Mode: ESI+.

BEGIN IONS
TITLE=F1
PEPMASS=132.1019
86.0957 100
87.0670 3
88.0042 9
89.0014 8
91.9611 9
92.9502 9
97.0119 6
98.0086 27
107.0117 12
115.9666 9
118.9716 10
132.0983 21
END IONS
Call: Ion C6H14NO2+, likely [M+H]+ of C6H13NO2; structure open. Likely class: Carboxylic acids and derivatives. This scan alone may not settle the call. Confidence 0.93. Retention 8.8 min.
Peak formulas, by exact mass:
  m/z 86.0957 C5H12N+ (CH2O2 lost)
Structure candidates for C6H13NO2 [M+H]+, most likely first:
  Leucine, CC(C)CC(N)C(=O)O (12%)
  Isoleucine, CCC(C)C(N)C(=O)O (6%)
  Norleucine, CCCCC(N)C(=O)O (4%)
  other (78%)

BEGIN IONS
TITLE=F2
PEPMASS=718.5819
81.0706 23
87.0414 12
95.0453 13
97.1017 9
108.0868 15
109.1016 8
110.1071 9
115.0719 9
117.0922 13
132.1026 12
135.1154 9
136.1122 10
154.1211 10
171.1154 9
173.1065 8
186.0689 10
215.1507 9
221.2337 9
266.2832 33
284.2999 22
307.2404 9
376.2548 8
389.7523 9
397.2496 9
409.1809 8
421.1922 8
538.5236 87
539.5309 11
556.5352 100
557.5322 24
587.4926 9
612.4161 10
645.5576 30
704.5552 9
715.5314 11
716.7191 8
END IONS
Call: Composition C40H80NO9+; not identified further. This scan alone may not settle the call. Retention 8.9 min.

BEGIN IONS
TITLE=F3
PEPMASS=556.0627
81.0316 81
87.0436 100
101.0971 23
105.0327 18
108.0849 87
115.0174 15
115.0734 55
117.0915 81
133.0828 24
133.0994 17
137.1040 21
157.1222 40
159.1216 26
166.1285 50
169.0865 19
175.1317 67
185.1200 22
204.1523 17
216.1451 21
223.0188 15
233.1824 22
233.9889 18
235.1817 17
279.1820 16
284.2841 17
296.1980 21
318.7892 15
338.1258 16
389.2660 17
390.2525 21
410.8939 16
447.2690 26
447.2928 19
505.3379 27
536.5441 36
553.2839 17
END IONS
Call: Tentative composition C22H18Cl2F6N3O3+. Retention 8.9 min.

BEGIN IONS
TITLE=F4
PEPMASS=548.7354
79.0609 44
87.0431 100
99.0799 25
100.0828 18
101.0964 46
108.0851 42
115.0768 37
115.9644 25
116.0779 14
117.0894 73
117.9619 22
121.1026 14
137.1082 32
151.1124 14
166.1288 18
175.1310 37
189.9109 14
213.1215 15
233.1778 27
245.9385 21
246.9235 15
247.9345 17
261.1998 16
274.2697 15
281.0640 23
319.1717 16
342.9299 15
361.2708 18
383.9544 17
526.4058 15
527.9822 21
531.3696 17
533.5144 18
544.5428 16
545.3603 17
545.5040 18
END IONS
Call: Low-mass fragments fit 101.0964 C6H13O+, 99.0799 C6H11O+. No confident formula. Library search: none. Retention 8.9 min.

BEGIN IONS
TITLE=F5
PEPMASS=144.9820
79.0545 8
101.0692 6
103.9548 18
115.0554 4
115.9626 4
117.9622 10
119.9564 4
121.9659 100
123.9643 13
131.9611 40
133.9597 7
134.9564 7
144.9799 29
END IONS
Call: Likely inorganic or metal-containing ion. Confidence 0.80. Retention 8.9 min.

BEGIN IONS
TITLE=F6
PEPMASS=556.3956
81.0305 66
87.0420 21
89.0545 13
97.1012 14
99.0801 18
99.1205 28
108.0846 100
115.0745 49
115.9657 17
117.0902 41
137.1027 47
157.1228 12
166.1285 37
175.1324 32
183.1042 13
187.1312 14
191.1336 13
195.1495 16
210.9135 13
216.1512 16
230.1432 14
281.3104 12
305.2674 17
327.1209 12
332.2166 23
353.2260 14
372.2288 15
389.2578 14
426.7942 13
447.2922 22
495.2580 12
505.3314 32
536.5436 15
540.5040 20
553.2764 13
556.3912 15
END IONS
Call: Low-mass fragments fit 99.0801 C6H11O+, 97.1012 C7H13+. No confident formula. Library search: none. Retention 8.9 min.

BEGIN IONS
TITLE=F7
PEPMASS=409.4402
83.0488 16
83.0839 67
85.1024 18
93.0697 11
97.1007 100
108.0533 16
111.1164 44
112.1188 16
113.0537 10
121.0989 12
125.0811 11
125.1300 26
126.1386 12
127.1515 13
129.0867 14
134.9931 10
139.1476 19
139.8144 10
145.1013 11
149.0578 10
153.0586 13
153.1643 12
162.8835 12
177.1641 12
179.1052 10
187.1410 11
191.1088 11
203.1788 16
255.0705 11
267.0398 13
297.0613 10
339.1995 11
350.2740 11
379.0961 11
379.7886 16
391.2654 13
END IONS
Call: Tentatively the lipid FOH 28:1 (C28H56O, [M+H]+). Much of the strong signal is not assigned to this ion. Retention 8.9 min.

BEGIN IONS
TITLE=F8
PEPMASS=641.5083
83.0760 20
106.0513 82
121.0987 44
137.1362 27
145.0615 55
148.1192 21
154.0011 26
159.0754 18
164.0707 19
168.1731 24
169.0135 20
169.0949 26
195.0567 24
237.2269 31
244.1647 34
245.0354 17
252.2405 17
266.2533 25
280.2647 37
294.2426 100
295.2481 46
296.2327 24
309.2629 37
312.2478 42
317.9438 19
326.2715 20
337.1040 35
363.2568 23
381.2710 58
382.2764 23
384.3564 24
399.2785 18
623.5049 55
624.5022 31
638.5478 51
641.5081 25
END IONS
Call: Composition C36H69N2O7+; not identified further. This scan alone may not settle the call. Retention 9.0 min.

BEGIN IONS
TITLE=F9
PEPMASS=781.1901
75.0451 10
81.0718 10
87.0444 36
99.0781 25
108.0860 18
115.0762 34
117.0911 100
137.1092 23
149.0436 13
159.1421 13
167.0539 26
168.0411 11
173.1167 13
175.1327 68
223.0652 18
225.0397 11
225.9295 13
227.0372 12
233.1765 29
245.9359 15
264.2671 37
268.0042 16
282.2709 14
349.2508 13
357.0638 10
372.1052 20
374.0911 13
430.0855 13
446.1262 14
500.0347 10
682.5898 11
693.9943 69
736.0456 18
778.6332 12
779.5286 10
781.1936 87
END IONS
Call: Low-mass fragments fit 173.1167 C9H17O3+, 117.0911 C6H13O2+, 87.0444 C4H7O2+. No confident formula. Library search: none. Retention 9.0 min.

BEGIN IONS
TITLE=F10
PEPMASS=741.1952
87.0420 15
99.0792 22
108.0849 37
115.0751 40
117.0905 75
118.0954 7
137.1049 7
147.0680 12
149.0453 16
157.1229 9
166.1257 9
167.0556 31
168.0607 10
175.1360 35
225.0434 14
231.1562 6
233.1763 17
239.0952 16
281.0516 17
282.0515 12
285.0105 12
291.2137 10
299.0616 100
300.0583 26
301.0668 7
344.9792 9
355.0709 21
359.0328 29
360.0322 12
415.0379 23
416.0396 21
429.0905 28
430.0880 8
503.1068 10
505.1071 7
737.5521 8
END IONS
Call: Low-mass fragments fit 149.0453 C6H5N4O+, 117.0905 C6H13O2+, 115.0751 C6H11O2+. No confident formula. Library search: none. Retention 9.0 min.

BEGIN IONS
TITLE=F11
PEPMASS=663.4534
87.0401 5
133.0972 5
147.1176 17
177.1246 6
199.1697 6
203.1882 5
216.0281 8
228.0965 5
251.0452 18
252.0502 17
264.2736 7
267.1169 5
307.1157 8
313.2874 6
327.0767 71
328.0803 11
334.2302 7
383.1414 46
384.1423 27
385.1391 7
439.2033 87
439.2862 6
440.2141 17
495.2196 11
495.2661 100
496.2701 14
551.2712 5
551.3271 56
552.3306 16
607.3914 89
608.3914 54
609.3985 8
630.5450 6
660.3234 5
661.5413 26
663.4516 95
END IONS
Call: Likely Tris(2,4-di-tert-butylphenyl)phosphate, CC(C)(C)c1ccc(OP(=O)(Oc2ccc(C(C)(C)C)cc2C(C)(C)C)Oc2ccc(C(C)(C)C)cc2C(C)(C)C)c(C(C)(C)C)c1 (C42H63O4P, [M+H]+). Likely class: Organic phosphoric acids and derivatives. Confidence 0.80. Retention 9.0 min.
Peak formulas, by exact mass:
  m/z 147.1176 C11H15+
  m/z 267.1169 C21H15+
  m/z 327.0767 C18H16O4P+
  m/z 383.1414 C22H24O4P+
  m/z 439.2033 C26H32O4P+
  m/z 495.2661 C30H40O4P+ (C12H24 lost)
  m/z 551.3271 C34H48O4P+ (C8H16 lost)
  m/z 607.3914 C38H56O4P+ (C4H8 lost)
  m/z 663.4516 precursor
Structure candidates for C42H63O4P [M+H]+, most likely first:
  Tris(2,4-di-tert-butylphenyl)phosphate, CC(C)(C)c1ccc(OP(=O)(Oc2ccc(C(C)(C)C)cc2C(C)(C)C)Oc2ccc(C(C)(C)C)cc2C(C)(C)C)c(C(C)(C)C)c1 (80%)
  other (20%)

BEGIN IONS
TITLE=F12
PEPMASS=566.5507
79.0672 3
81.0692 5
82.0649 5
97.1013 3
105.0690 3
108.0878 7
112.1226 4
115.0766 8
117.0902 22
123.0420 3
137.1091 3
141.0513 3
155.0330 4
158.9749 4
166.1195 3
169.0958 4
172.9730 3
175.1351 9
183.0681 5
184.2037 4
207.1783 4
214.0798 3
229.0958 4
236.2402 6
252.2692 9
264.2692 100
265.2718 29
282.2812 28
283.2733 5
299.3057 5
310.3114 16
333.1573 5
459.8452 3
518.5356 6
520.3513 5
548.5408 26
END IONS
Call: Probably Cer 36:1;O2, C36H71NO3, as [M+H]+. Confidence 0.75. Retention 9.1 min.
Peak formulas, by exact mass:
  m/z 81.0692 C6H9+
  m/z 82.0649 C5H8N+
  m/z 117.0902 C6H13O2+
  m/z 252.2692 C17H34N+
  m/z 264.2692 C18H34N+
  m/z 548.5408 C36H70NO2+ (H2O lost)

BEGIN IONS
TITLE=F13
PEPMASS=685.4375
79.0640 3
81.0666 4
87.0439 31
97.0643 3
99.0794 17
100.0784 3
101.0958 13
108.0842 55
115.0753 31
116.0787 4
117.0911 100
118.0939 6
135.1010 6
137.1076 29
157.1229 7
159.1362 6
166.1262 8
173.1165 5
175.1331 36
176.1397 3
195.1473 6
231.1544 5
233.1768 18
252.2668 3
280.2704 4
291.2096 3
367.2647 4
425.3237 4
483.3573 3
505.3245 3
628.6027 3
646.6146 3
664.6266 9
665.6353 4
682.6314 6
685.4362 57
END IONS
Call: Tentative composition C42H63NaO4P+. Another ion of the same compound would help confirm this. Retention 9.1 min.

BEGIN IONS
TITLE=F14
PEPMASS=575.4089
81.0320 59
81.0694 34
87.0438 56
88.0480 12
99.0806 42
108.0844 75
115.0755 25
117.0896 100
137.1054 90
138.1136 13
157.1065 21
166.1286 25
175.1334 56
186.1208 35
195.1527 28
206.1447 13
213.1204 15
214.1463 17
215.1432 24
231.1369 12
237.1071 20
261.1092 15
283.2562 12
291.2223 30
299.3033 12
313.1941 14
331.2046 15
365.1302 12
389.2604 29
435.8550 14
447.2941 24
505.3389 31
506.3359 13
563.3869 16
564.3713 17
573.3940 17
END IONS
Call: Low-mass fragments fit 115.0755 C6H11O2+, 99.0806 C6H11O+, 87.0438 C4H7O2+, 81.0694 C6H9+. No confident formula. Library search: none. Retention 9.2 min.

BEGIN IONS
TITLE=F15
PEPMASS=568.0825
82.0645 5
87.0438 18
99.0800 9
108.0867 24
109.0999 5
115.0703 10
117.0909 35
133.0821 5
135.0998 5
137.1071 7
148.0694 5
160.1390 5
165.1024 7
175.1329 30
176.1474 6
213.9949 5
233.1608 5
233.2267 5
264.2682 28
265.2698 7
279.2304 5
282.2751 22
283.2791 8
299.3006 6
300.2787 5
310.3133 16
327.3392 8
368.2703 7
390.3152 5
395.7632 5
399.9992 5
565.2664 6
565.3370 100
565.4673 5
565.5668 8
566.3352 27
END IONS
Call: Low-mass fragments fit 165.1024 C9H13N2O+, 137.1071 C8H13N2+, 117.0909 C6H13O2+, 99.0800 C6H11O+, 87.0438 C4H7O2+. No confident formula. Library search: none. Retention 9.2 min.

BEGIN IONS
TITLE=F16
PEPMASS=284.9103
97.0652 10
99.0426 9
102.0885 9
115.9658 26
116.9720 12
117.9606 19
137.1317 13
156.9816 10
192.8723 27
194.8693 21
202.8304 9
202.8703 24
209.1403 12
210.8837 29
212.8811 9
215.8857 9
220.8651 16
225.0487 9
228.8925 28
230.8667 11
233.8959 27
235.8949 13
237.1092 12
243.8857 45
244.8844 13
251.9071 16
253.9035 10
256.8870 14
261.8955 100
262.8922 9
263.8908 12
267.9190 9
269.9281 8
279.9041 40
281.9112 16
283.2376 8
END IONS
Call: Likely inorganic or metal-containing ion. Confidence 0.65. Retention 9.2 min.

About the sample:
Source: Homo sapiens
Mass spectrometer: maXis
Extract: ethanol extraction
Material: stool
Recent antibiotic use: <6 months
Dataset: CMI - UVA Fecal Metabolomics 10.11.2018
Keywords: CMI, GNPS, Fecal, Metabolomics
